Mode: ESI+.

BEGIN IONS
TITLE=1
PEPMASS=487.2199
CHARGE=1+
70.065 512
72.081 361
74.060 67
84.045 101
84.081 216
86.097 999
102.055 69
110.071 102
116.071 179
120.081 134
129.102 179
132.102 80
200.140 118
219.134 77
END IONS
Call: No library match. No confident formula. By mass alone: 116.071 C5H10NO2+, 102.055 C4H8NO2+, 86.097 C5H12N+, 84.081 C5H10N+, 84.045 C4H6NO+, 74.060 C3H8NO+, 72.081 C4H10N+, 70.065 C4H8N+. Observed at 146 s.

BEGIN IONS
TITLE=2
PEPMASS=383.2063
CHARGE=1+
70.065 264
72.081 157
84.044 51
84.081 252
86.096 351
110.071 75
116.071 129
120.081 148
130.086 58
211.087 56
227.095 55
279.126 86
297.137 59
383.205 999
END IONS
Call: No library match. Formula candidates: C21H27N4O3+, score 0.40. By mass alone: 116.071 C5H10NO2+, 86.096 C5H12N+, 84.081 C5H10N+, 84.044 C4H6NO+, 72.081 C4H10N+, 70.065 C4H8N+. Observed at 148 s.

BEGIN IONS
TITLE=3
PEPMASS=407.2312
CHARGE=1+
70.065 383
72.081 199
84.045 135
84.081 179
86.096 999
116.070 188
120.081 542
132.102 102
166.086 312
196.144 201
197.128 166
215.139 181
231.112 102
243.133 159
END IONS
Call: Tentatively Gln-Leu-Phe, CC(C)CC(NC(=O)C(N)CCC(N)=O)C(=O)NC(Cc1ccccc1)C(=O)O or a related isomer (C20H30N4O5, [M+H]+). Class: Polypeptides. Estimated probability 0.52. Observed at 147 s.
Peaks:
  m/z 243.133 C11H19N2O4+
  m/z 231.112 C13H15N2O2+
  m/z 215.139 C10H19N2O3+
  m/z 197.128 C10H17N2O2+
  m/z 196.144 C10H18N3O+
  m/z 166.086 C9H12NO2+
  m/z 132.102 C6H14NO2+
  m/z 116.070 C5H10NO2+
  m/z 86.096 C5H12N+
  m/z 84.081 C5H10N+
  m/z 84.045 C4H6NO+
  m/z 72.081 C4H10N+
  m/z 70.065 C4H8N+

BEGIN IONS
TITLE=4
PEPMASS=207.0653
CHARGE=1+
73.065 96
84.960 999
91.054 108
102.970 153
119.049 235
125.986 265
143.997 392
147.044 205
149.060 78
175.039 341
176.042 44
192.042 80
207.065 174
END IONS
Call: Reads as calcium adduct ion (CaC5H15N2O4+). Estimated probability 0.87. Observed at 147 s.

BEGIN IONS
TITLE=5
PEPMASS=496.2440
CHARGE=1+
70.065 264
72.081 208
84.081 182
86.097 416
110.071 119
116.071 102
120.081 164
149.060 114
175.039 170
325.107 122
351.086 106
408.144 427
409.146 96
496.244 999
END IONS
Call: Ion formula probably C27H34N3O6+. Estimated probability 0.57. Observed at 147 s.
Chance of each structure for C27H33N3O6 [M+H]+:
  COc1c2ccc(c1OC)Oc1cc(ccc1O)C=CC(=O)NCCCNCCCCNC(=O)C=C2 0.09
  COc1cc2cc(OC)c1C=CC(=O)NCCCCNCCCNC(=O)C=Cc1ccc(O)c(c1)O2 0.05
  COc1cc2ccc1Oc1cc(cc(OC)c1O)C=CC(=O)NCCCCNCCCNC(=O)C=C2 (in silico) 0.04
  none of these 0.82
Peaks:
  m/z 496.244 precursor
  m/z 408.144 C23H22NO6+
  m/z 351.086 C20H15O6+
  m/z 325.107 C19H17O5+
  m/z 175.039 C10H7O3+
  m/z 149.060 C9H9O2+
  m/z 116.071 C5H10NO2+
  m/z 110.071 C5H8N3+
  m/z 86.097 C5H12N+
  m/z 84.081 C5H10N+
  m/z 72.081 C4H10N+
  m/z 70.065 C4H8N+

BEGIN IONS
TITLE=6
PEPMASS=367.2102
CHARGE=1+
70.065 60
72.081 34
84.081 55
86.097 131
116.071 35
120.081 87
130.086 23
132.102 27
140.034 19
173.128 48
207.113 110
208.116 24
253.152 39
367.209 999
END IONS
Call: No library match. No confident formula. By mass alone: 140.034 C6H6NO3+, 116.071 C5H10NO2+, 86.097 C5H12N+, 84.081 C5H10N+, 72.081 C4H10N+, 70.065 C4H8N+. Observed at 147 s.

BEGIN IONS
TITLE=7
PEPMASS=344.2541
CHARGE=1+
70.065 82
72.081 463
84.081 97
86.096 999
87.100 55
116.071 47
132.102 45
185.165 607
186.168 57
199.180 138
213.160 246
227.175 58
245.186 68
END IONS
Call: Tentatively Val-Leu-Ile, CCC(C)C(NC(=O)C(CC(C)C)NC(=O)C(N)C(C)C)C(=O)O or a related isomer (C17H33N3O4, [M+H]+). Class: Polypeptides. Estimated probability 0.52. Observed at 146 s.
Chance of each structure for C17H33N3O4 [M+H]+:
  Val-Ile-Ile, CCC(C)C(NC(=O)C(NC(=O)C(N)C(C)C)C(C)CC)C(=O)O 0.06
  Val-Ile-Leu, CCC(C)C(NC(=O)C(N)C(C)C)C(=O)NC(CC(C)C)C(=O)O 0.04
  Val-Leu-Ile, CCC(C)C(NC(=O)C(CC(C)C)NC(=O)C(N)C(C)C)C(=O)O 0.03
  none of these 0.87
Peaks:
  m/z 245.186 C12H25N2O3+
  m/z 227.175 C12H23N2O2+
  m/z 213.160 C11H21N2O2+
  m/z 199.180 C11H23N2O+
  m/z 185.165 C10H21N2O+
  m/z 132.102 C6H14NO2+
  m/z 116.071 C5H10NO2+
  m/z 86.096 C5H12N+
  m/z 84.081 C5H10N+
  m/z 72.081 C4H10N+
  m/z 70.065 C4H8N+

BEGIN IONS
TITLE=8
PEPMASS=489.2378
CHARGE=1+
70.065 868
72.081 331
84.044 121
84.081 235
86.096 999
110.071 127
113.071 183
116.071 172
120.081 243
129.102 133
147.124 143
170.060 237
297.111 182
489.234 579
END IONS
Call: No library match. Formula candidates: C21H37N4O7S+, score 0.17. By mass alone: 147.124 C5H15N4O+, 116.071 C5H10NO2+, 113.071 C5H9N2O+, 86.096 C5H12N+, 84.081 C5H10N+, 84.044 C4H6NO+, 72.081 C4H10N+, 70.065 C4H8N+. Observed at 148 s.

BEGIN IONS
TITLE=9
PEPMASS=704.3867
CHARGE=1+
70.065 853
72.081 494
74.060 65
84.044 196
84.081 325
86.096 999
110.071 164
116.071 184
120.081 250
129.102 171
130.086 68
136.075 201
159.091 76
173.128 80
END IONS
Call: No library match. No confident formula. By mass alone: 159.091 C10H11N2+, 116.071 C5H10NO2+, 86.096 C5H12N+, 84.081 C5H10N+, 84.044 C4H6NO+, 74.060 C3H8NO+, 72.081 C4H10N+, 70.065 C4H8N+. Observed at 145 s.

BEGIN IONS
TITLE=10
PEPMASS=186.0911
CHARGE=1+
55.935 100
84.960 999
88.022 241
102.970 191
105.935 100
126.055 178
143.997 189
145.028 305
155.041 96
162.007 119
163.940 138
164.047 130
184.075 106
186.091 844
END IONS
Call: Reads as calcium adduct ion (CaC6H16N3O+). Estimated probability 0.56. Observed at 146 s.

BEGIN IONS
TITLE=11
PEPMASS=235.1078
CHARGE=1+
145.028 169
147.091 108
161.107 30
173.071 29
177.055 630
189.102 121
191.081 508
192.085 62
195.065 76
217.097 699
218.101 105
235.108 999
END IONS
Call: [M+H]+ of C12H14N2O3; best candidate, uncertain: 4-(2-hydroxyethyl)-6,7-dimethyl-1H-quinoxaline-2,3-dione, Cc1cc2[nH]c(=O)c(=O)n(CCO)c2cc1C. Estimated probability 0.60. Observed at 145 s.
Chance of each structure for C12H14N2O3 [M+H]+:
  4-(2-hydroxyethyl)-6,7-dimethyl-1H-quinoxaline-2,3-dione, Cc1cc2[nH]c(=O)c(=O)n(CCO)c2cc1C 0.60
  6-methyl-4-morpholin-4-yl-1H-furo[3,4-c]pyridin-3-one, Cc1cc2c(c(N3CCOCC3)n1)C(=O)OC2 0.06
  none of these 0.34
Peaks:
  m/z 235.108 precursor
  m/z 217.097 C12H13N2O2+
  m/z 191.081 C10H11N2O2+
  m/z 189.102 C11H13N2O+
  m/z 177.055 C10H9O3+
  m/z 173.071 C10H9N2O+
  m/z 161.107 C10H13N2+
  m/z 147.091 C9H11N2+
  m/z 145.028 C9H5O2+

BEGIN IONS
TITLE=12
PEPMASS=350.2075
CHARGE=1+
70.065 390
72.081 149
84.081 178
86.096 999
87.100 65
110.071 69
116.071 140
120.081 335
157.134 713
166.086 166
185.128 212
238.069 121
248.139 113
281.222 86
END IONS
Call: Likely formula C18H27N3O4 ([M+H]+, ion C18H28N3O4+). Class: Polypeptides. Estimated probability 0.96. Observed at 146 s.
Chance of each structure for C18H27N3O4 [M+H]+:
  Ala-Ile-Phe, CCC(C)C(NC(=O)C(C)N)C(=O)NC(Cc1ccccc1)C(=O)O 0.08
  Leu-Ala-Phe, CC(C)CC(N)C(=O)NC(C)C(=O)NC(Cc1ccccc1)C(=O)O 0.05
  none of these 0.87
Peaks:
  m/z 248.139 C13H18N3O2+
  m/z 185.128 C9H17N2O2+
  m/z 166.086 C9H12NO2+
  m/z 157.134 C8H17N2O+
  m/z 116.071 C5H10NO2+
  m/z 110.071 C5H8N3+
  m/z 86.096 C5H12N+
  m/z 84.081 C5H10N+
  m/z 72.081 C4H10N+
  m/z 70.065 C4H8N+

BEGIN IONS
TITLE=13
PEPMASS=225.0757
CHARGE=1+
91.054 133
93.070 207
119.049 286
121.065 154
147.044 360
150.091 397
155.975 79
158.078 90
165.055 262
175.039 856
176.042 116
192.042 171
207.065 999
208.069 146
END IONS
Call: [M+H]+ of C11H12O5; probably Sinapic acid, COc1cc(C=CC(=O)O)cc(OC)c1O or a near isomer. Estimated probability 0.83. Observed at 148 s.
Chance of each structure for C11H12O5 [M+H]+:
  Sinapic acid, COc1cc(C=CC(=O)O)cc(OC)c1O 0.45
  none of these 0.55
Peaks:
  m/z 207.065 C11H11O4+
  m/z 192.042 C10H8O4+•
  m/z 175.039 C10H7O3+
  m/z 165.055 C9H9O3+
  m/z 147.044 C9H7O2+
  m/z 121.065 C8H9O+
  m/z 119.049 C8H7O+
  m/z 93.070 C7H9+
  m/z 91.054 C7H7+

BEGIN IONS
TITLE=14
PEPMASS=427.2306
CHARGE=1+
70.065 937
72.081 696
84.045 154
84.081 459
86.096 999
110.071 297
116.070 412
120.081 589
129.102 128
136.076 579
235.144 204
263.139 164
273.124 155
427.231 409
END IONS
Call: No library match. No confident formula. By mass alone: 116.070 C5H10NO2+, 86.096 C5H12N+, 84.081 C5H10N+, 84.045 C4H6NO+, 72.081 C4H10N+, 70.065 C4H8N+. Observed at 146 s.

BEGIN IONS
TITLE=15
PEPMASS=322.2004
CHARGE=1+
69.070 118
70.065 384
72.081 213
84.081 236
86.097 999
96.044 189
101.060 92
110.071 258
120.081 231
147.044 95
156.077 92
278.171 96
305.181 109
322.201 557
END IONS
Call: Ion formula probably C18H28NO4+. A better scan would help confirm this. Estimated probability 0.69. Observed at 148 s.
Peaks:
  m/z 322.201 precursor
  m/z 147.044 C9H7O2+
  m/z 101.060 C5H9O2+
  m/z 96.044 C5H6NO+
  m/z 86.097 C5H12N+
  m/z 84.081 C5H10N+
  m/z 72.081 C4H10N+
  m/z 70.065 C4H8N+
  m/z 69.070 C5H9+

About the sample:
Sample origin: Mus musculus
Acquired on: Q Exactive
Preparation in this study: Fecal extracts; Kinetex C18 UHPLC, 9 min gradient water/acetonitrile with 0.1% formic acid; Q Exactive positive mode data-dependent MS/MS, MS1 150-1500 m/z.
Sample: strain: C57BL/6N; method: C18 UHPLC, Q Exactive, positive mode; material: feces
Title: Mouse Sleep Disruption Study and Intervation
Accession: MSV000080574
